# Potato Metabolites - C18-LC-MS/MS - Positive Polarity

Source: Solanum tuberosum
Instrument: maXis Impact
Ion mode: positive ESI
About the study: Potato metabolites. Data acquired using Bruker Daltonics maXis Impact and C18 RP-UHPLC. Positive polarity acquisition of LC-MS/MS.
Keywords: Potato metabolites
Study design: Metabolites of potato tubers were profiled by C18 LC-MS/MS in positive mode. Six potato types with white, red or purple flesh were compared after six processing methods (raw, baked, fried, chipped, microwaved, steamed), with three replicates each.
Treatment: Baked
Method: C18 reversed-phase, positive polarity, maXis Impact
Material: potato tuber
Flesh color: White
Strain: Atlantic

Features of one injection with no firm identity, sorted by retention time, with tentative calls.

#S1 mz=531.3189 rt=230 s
{"peaks": [[165.055, 5, "C9H9O3+"], [222.114, 100, "C12H16NO3+"], [223.117, 10], [293.187, 59, "C16H25N2O3+"], [294.189, 11], [531.318, 33, "precursor"]]}
Call: [M+H]+ of C28H42N4O6, probably Kukoamine A, O=C(CCc1ccc(O)c(O)c1)NCCCNCCCCNCCCNC(=O)CCc1ccc(O)c(O)c1. Class: Phenols. Confidence 0.80.
Possible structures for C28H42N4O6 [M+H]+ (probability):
Kukoamine A, O=C(CCc1ccc(O)c(O)c1)NCCCNCCCCNCCCNC(=O)CCc1ccc(O)c(O)c1 0.80
Kukoamine B, NCCCN(CCCCNCCCNC(=O)CCc1ccc(O)c(O)c1)C(=O)CCc1ccc(O)c(O)c1 0.14
not listed 0.06

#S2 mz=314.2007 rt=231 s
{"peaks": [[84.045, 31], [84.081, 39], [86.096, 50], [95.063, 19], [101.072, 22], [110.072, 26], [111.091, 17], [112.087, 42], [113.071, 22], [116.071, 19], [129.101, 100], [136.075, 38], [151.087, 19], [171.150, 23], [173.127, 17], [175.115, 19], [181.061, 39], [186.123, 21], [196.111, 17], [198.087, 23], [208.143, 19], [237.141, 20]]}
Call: By mass alone: 171.150 C9H19N2O+, 113.071 C5H9N2O+, 101.072 C4H9N2O+, 86.096 C5H12N+, 84.081 C5H10N+, 84.045 C4H6NO+.

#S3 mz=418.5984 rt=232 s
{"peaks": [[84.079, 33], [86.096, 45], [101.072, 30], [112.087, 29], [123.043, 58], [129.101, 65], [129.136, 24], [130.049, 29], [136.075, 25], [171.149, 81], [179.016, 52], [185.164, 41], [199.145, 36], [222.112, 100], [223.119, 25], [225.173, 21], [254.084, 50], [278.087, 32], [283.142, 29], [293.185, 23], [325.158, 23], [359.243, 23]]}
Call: By mass alone: 101.072 C4H9N2O+, 86.096 C5H12N+.

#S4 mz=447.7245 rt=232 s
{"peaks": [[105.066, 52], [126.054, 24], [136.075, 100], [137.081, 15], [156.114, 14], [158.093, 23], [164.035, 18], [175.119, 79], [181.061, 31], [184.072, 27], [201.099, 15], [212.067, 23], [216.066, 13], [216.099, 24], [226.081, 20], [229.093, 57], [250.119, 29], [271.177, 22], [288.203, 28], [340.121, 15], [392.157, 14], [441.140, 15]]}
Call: Not annotated.

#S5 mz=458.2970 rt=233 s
{"peaks": [[86.096, 12, "C5H12N+"], [130.050, 51, "C5H8NO3+"], [136.076, 4, "C8H10NO+"], [147.076, 100, "C5H11N2O3+"], [148.079, 8], [169.133, 7, "C9H17N2O+"], [171.149, 68, "C9H19N2O+"], [172.151, 8], [185.165, 10, "C10H21N2O+"], [197.128, 4, "C10H17N2O2+"], [199.143, 41, "C10H19N2O2+"], [200.147, 8], [243.135, 6, "C11H19N2O4+"], [260.160, 46, "C11H22N3O4+"], [261.163, 7]]}
Call: [M+H]+ of C21H39N5O6; a weak lead is CCC(C)C(NC(=O)C(NC(=O)C(N)C(C)C)C(C)C)C(=O)NC(CCC(N)=O)C(=O)O or something close to it. Confidence 0.52.
Possible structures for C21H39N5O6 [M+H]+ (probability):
CCC(C)C(NC(=O)C(NC(=O)C(N)C(C)C)C(C)C)C(=O)NC(CCC(N)=O)C(=O)O 0.30
CC(C)CC(NC(=O)C(NC(=O)C(N)C(C)C)C(C)C)C(=O)NC(CCC(N)=O)C(=O)O (in silico) 0.11
not listed 0.59

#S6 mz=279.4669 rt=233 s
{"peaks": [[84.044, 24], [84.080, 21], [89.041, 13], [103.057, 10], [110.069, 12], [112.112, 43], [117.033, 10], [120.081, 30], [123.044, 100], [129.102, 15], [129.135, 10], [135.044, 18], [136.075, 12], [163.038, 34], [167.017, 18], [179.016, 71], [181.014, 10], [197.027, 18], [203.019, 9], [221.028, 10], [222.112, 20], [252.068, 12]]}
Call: No confident match or formula.

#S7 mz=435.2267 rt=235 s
{"peaks": [[86.097, 27, "C5H12N+"], [104.053, 21, "C4H10NS+"], [110.072, 15, "C5H8N3+"], [119.053, 14, "C5H11OS+"], [127.086, 100, "C6H11N2O+"], [128.091, 17], [129.102, 18], [136.075, 28, "C8H10NO+"], [144.065, 10, "C6H10NO3+"], [157.080, 9, "C7H13N2S+"], [163.038, 39], [172.117, 16], [175.089, 93, "C7H15N2OS+"], [203.084, 44], [217.137, 24, "C10H21N2OS+"], [222.110, 20], [223.114, 9], [233.151, 14, "C10H21N2O4+"], [265.156, 9], [266.126, 13], [293.186, 11, "C16H25N2O3+"], [367.268, 11]]}
Call: C18H35N4O6S+; most likely C18H34N4O6S as [M+H]+. No structure assigned. Class: Polypeptides. Confidence 0.88.
Possible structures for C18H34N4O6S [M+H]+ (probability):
CSCCC(NC(=O)C(C)N)C(=O)NC(CC(C)C)C(=O)NC(C(=O)O)C(C)O (in silico) 0.09
CCC(C)C(NC(=O)C(CCSC)NC(=O)C(C)N)C(=O)NC(C(=O)O)C(C)O (in silico) 0.04
not listed 0.87

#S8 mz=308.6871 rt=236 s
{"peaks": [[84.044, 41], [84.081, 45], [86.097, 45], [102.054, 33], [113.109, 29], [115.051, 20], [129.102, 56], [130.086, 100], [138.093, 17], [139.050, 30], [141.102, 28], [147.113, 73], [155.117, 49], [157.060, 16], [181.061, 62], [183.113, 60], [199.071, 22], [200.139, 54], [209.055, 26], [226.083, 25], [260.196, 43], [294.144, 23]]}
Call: By mass alone: 102.054 C4H8NO2+, 86.097 C5H12N+, 84.081 C5H10N+, 84.044 C4H6NO+.

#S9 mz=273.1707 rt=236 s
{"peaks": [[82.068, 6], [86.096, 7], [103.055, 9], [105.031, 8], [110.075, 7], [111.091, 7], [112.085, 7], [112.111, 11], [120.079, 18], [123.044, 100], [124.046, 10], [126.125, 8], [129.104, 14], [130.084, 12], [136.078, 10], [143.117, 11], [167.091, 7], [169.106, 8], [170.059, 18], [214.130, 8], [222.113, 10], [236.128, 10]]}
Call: By mass alone: 112.111 C7H14N+, 86.096 C5H12N+.

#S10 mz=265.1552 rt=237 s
{"peaks": [[84.081, 13, "C5H10N+"], [89.039, 15, "C7H5+"], [107.049, 5, "C7H7O+"], [112.112, 27, "C7H14N+"], [117.034, 55, "C8H5O+"], [123.044, 74, "C7H7O2+"], [124.047, 6], [129.102, 5], [129.139, 6, "C7H17N2+"], [135.044, 59, "C8H7O2+"], [136.048, 6], [145.028, 98, "C9H5O2+"], [146.032, 9], [149.060, 13, "C9H9O2+"], [163.039, 100, "C9H7O3+"], [164.042, 10], [165.054, 17, "C9H9O3+"], [177.055, 56, "C10H9O3+ (loss of C4H12N2)"], [178.058, 4], [222.113, 71, "C12H16NO3+ (loss of C2H5N)"], [223.116, 7]]}
Call: C14H21N2O3+; most likely C14H20N2O3 as [M+H]+. No structure assigned. Confidence 0.79.
Possible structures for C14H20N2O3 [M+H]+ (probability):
N-(5-aminopentyl)-3-(3,4-dihydroxyphenyl)prop-2-enamide, NCCCCCNC(=O)C=Cc1ccc(O)c(O)c1 (in silico) 0.15
not listed 0.85

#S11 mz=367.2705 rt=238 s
{"peaks": [[84.081, 9, "C5H10N+"], [91.056, 9], [110.071, 23, "C5H8N3+"], [112.111, 36, "C7H14N+"], [119.049, 8, "C8H7O+"], [120.081, 28], [123.043, 21, "C7H7O2+"], [129.101, 9], [129.138, 30, "C7H17N2+"], [131.083, 14, "C5H11N2O2+"], [136.075, 58, "C8H10NO+"], [156.077, 43, "C6H10N3O2+"], [163.038, 10, "C9H7O3+"], [165.054, 8, "C9H9O3+"], [177.054, 8, "C10H9O3+"], [207.113, 26, "C11H15N2O2+"], [222.112, 100, "C12H16NO3+"], [223.116, 12], [235.107, 11], [251.148, 7, "C12H19N4O2+"], [293.186, 35, "C16H25N2O3+ (loss of C3H10N2)"], [294.186, 7]]}
Call: [M+H]+ of C19H34N4O3; best candidate, uncertain: NCCCNCCCCNCCCNC(=O)CCc1ccc(O)c(O)c1. Class: Phenols. A better scan would help confirm this. Confidence 0.68.
Possible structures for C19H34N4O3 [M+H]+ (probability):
NCCCNCCCCNCCCNC(=O)CCc1ccc(O)c(O)c1 0.68
NCCCNCCCCN(CCCN)C(=O)CCc1ccc(O)c(O)c1 0.04
not listed 0.28

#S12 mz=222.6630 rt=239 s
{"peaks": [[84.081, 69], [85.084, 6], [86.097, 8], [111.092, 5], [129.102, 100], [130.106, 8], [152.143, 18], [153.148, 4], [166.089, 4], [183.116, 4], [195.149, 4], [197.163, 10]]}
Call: Unassigned.

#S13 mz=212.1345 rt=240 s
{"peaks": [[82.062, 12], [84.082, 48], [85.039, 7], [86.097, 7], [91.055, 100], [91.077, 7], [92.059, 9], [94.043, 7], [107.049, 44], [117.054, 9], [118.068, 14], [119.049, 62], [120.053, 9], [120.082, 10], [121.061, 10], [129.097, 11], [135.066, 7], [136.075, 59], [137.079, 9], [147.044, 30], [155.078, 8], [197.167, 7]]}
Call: Unknown.

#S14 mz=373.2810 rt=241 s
{"peaks": [[84.083, 7], [86.062, 5], [86.097, 6, "C5H12N+"], [102.053, 5], [110.070, 9, "C5H8N3+"], [112.086, 6, "C5H10N3+"], [117.036, 6], [120.082, 5], [129.102, 23], [130.103, 5], [135.043, 11, "C8H7O2+"], [136.076, 6, "C8H10NO+"], [145.029, 13, "C9H5O2+"], [146.029, 5], [147.113, 5, "C6H15N2O2+"], [155.116, 5], [163.039, 100, "C9H7O3+"], [164.044, 7], [167.092, 4, "C7H11N4O+"], [179.016, 5], [211.156, 5, "C10H19N4O+"], [215.140, 7, "C10H19N2O3+"]]}
Call: [M+H]+ of C18H36N4O4; a weak lead is Leu-Lys-Leu, CC(C)CC(N)C(=O)NC(CCCCN)C(=O)NC(CC(C)C)C(=O)O or something close to it. A better scan would help confirm this. Confidence 0.51.

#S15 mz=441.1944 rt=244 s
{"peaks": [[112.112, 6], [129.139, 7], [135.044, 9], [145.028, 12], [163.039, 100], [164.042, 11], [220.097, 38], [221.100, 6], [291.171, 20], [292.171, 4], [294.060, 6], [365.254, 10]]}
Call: By mass alone: 129.139 C7H17N2+, 112.112 C7H14N+.

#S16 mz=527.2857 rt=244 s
{"peaks": [[112.112, 5, "C7H14N+"], [129.138, 11, "C7H17N2+"], [163.039, 35, "C9H7O3+"], [164.043, 4], [220.097, 100, "C12H14NO3+"], [221.101, 14], [291.170, 56, "C16H23N2O3+"], [292.173, 11], [527.285, 12, "precursor"]]}
Call: [M+H]+ of C28H38N4O6; best candidate, uncertain: O=C(C=Cc1ccc(O)c(O)c1)NCCCNCCCCNCCCNC(=O)C=Cc1ccc(O)c(O)c1. Class: Cinnamic acids and derivatives. Confidence 0.64.
Possible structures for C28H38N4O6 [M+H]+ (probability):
O=C(C=Cc1ccc(O)c(O)c1)NCCCNCCCCNCCCNC(=O)C=Cc1ccc(O)c(O)c1 0.64
NCCCNCCCCN(CCCNC(=O)C=Cc1ccc(O)c(O)c1)C(=O)C=Cc1ccc(O)c(O)c1 0.04
NCCCN(CCCCN(CCCN)C(=O)C=Cc1ccc(O)c(O)c1)C(=O)C=Cc1ccc(O)c(O)c1 0.04
not listed 0.28

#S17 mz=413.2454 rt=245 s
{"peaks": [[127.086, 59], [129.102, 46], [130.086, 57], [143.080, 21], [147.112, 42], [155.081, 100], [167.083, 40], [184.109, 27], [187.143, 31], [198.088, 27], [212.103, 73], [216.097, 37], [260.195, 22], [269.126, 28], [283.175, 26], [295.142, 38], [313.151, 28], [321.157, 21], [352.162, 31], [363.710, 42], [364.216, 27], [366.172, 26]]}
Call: By mass alone: 147.112 C6H15N2O2+.

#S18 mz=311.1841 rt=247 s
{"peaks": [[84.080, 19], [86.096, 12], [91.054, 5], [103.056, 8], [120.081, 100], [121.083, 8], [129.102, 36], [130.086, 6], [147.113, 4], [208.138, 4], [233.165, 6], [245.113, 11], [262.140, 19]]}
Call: By mass alone: 86.096 C5H12N+, 84.080 C5H10N+.

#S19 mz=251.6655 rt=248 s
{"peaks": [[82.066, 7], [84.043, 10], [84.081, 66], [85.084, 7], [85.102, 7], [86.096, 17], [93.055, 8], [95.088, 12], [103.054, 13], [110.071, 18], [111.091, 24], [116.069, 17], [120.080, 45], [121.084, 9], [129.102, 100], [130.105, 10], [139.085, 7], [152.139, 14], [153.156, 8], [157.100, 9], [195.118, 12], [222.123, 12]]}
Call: No annotation.

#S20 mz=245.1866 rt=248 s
{"peaks": [[84.041, 4], [86.096, 100, "C5H12N+"], [87.100, 5], [91.055, 5, "C7H7+"], [96.044, 5, "C5H6NO+"], [97.076, 4, "C5H9N2+"], [104.062, 5], [107.051, 5], [110.073, 9], [120.080, 17], [128.971, 4], [130.065, 5, "C9H8N+"], [130.084, 4], [132.100, 13], [138.126, 4], [140.051, 4], [158.097, 4], [163.039, 5], [175.118, 11], [185.103, 8]]}
Call: C12H25N2O3+; most likely C12H24N2O3 as [M+H]+. No structure assigned. Class: Carboxylic acids and derivatives. Confidence 0.83.

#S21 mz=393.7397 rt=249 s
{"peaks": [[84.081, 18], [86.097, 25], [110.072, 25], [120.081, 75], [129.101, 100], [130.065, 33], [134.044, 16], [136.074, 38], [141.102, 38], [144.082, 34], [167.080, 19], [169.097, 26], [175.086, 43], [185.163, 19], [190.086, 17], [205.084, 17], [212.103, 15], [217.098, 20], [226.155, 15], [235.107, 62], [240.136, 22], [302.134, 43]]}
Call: By mass alone: 144.082 C10H10N+, 130.065 C9H8N+, 86.097 C5H12N+, 84.081 C5H10N+.

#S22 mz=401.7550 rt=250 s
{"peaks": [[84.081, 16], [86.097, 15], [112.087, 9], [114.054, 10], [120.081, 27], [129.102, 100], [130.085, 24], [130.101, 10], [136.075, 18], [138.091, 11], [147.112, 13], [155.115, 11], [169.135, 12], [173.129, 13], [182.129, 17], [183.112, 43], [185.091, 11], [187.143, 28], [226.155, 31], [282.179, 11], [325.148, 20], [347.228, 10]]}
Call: By mass alone: 169.135 C9H17N2O+, 86.097 C5H12N+, 84.081 C5H10N+.
